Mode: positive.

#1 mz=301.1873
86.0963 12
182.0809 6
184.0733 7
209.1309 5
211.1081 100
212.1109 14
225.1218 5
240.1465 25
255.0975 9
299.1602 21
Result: By mass alone: 86.0963 C5H12N+. Tentative formulas, best first: C13H25N4O4+ (score 0.16, explains 60%). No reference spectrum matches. It comes off at 100 s.

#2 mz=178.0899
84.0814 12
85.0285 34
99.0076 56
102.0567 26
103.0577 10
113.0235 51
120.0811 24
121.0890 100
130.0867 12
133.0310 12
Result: Mass differences fit C2H7N to 133.0310, CH4S to 130.0867. By mass alone: 130.0867 C6H12NO2+, 84.0814 C5H10N+. No confident formula. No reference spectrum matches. It comes off at 50 s.

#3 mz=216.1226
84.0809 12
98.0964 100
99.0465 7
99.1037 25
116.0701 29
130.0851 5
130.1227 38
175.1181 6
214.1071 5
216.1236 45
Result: Best ion formula, uncertain: C10H18NO4+. It comes off at 43 s.
Peak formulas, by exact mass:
216.1236 = C10H18NO4+ precursor
130.1227 = C7H16NO+ (C3H2O3 lost)
116.0701 = C5H10NO2+ (C5H8O2 lost)
98.0964 = C6H12N+ (C4H6O4 lost)
84.0809 = C5H10N+ (C5H8O4 lost)

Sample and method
Sample origin: Kyphosus
Instrument: maXis
Sample metadata: method: polar C18, ESI positive, DDA, maXis HD; extract: 50% MeOH/H2O; gut section: midgut 3; material: gut digesta
Dataset: Fishgut Samples from Kona June 2019
Repository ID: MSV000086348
